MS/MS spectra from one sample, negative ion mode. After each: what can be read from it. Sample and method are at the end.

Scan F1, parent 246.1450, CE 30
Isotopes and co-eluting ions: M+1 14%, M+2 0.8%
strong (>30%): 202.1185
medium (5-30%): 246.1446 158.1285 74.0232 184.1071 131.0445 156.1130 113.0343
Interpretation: Likely Lysyl threonine, CC(O)C(NC(=O)C(N)CCCCN)C(=O)O or a close isomer (C10H21N3O4, [M-H]-). Confidence 0.71. RT = 9.8 min.
Annotated peaks: 74.0232: C2H4NO2- (C8H16N2O2 lost) | 113.0343: C4H5N2O2- (C6H15NO2 lost) | 131.0445: C4H7N2O3- (C6H13NO lost) | 156.1130: C7H14N3O- (C3H6O3 lost) | 158.1285: C7H16N3O- (C3H4O3 lost) | 184.1071: C8H14N3O2- (C2H6O2 lost) | 202.1185: C8H16N3O3- (C2H4O lost) | 246.1446: C10H20N3O4- (precursor)
Chance of each structure for C10H21N3O4 [M-H]-: Lysyl threonine, CC(O)C(NC(=O)C(N)CCCCN)C(=O)O (71%) | something else (29%)

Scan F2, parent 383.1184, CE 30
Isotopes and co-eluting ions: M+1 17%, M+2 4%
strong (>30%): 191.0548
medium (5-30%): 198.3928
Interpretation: Ion formula probably C14H23O12-. Confidence 0.68. RT = 9.9 min.
Annotated peaks: 191.0548: C7H11O6- (C7H12O6 lost)

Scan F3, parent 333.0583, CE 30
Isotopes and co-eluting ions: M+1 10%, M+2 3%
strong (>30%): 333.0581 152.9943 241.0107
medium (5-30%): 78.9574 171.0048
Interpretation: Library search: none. Candidate ion formulas, none certain: C10H14N4O7P- 0.11. Losses from the precursor: C6H12O6 to 152.9943. RT = 9.9 min

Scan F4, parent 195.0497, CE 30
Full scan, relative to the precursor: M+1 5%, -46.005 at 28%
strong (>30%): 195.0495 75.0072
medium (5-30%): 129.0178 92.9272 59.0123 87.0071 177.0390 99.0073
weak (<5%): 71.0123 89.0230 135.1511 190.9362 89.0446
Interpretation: Ion formula probably C6H11O7-. This spectrum alone may not be enough to confirm it. Confidence 0.70. RT = 9.9 min.
Annotated peaks: 59.0123: C2H3O2- (C4H8O5 lost) | 71.0123: C3H3O2- (C3H8O5 lost) | 75.0072: C2H3O3- (C4H8O4 lost) | 87.0071: C3H3O3- (C3H8O4 lost) | 89.0230: C3H5O3- (C3H6O4 lost) | 99.0073: C4H3O3- (C2H8O4 lost) | 129.0178: C5H5O4- (CH6O3 lost) | 177.0390: C6H9O6- (H2O lost) | 195.0495: C6H11O7- (precursor)

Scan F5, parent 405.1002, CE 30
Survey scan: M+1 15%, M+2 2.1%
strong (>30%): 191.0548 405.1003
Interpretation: Ion formula probably C14H22NaO12-. Another ion of the same compound would help confirm this. Confidence 0.86. RT = 10.0 min.
Annotated peaks: 191.0548: C7H11O6- | 405.1003: C14H22NaO12- (precursor)

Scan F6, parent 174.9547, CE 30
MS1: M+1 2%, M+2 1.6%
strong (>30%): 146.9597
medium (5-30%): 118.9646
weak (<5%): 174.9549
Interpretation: Reads as calcium adduct ion (CaC3H3O6-). Confidence 0.89. RT = 10.0 min

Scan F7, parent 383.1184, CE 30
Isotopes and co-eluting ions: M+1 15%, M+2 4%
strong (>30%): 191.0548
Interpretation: Ion formula probably C14H23O12-. A better scan would help confirm this. Confidence 0.85. RT = 10.0 min.
Annotated peaks: 191.0548: C7H11O6- (C7H12O6 lost)

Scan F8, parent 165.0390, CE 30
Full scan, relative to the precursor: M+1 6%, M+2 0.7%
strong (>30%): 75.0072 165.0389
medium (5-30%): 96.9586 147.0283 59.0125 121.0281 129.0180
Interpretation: [M-H]- of C5H10O6; best candidate, uncertain: Xylonic acid, O=C(O)C(O)C(O)C(O)CO. A better scan would help confirm this. Confidence 0.64. RT = 10.0 min.
Annotated peaks: 59.0125: C2H3O2- (C3H6O4 lost) | 75.0072: C2H3O3- (C3H6O3 lost) | 129.0180: C5H5O4- (2 H2O lost) | 147.0283: C5H7O5- (H2O lost) | 165.0389: C5H9O6- (precursor)
Chance of each structure for C5H10O6 [M-H]-: Xylonic acid, O=C(O)C(O)C(O)C(O)CO (64%) | Apionic acid, O=C(O)C(O)C(O)(CO)CO (3%) | something else (33%)

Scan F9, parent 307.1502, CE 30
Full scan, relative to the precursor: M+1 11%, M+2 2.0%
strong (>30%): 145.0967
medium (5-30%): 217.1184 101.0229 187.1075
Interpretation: Likely fructosyl-lysine, NC(CCCCNCC(=O)C(O)C(O)C(O)CO)C(=O)O (C12H24N2O7, [M-H]-). Confidence 0.85. RT = 10.1 min.
Annotated peaks: 101.0229: C4H5O3- | 145.0967: C6H13N2O2- (piece *NCCCCC(N)C(=O)O) | 187.1075: C8H15N2O3- (piece *C(=O)CNCCCCC(N)C(=O)O)
Chance of each structure for C12H24N2O7 [M-H]-: fructosyl-lysine, NC(CCCCNCC(=O)C(O)C(O)C(O)CO)C(=O)O (85%) | something else (15%)

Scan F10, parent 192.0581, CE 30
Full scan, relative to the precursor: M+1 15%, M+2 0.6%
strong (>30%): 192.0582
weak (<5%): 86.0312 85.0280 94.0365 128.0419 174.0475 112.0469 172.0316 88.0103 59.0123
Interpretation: Ion formula probably C7H11O6-. The selected precursor is its M+1 isotope peak. RT = 10.1 min

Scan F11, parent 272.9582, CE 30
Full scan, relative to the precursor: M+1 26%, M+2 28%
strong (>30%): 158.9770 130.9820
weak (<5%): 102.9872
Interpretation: Likely inorganic or metal-containing ion. Confidence 0.80. RT = 10.1 min

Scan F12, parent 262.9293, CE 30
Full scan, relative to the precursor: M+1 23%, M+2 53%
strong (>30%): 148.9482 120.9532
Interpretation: Likely inorganic or metal-containing ion. Confidence 0.80. RT = 10.1 min

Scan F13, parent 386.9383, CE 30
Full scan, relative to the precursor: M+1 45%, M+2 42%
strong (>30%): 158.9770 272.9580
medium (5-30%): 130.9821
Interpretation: Likely inorganic or metal-containing ion. Confidence 0.80. RT = 10.1 min

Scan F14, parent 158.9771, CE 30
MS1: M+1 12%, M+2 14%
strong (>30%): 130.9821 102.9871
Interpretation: Reads as magnesium adduct ion (MgC3H3O6-). Confidence 0.86. RT = 10.1 min

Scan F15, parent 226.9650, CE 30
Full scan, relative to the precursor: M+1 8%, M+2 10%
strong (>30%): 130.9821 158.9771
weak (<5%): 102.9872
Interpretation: Likely inorganic or metal-containing ion. A better scan would help confirm this. Confidence 0.78. RT = 10.2 min

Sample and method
Organism or sample type: Homo sapiens
MS platform: Thermo Q Exactive Plus Orbitrap
Preparation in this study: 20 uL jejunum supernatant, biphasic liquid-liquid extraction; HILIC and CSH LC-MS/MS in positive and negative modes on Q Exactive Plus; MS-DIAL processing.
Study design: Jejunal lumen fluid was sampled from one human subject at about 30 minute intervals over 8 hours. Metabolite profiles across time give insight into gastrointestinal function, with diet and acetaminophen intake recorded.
Material: jejunum lumen supernatant
Time: time point 12
Method: HILIC, negative mode
Sample metadata: factor: Time point 12
Title: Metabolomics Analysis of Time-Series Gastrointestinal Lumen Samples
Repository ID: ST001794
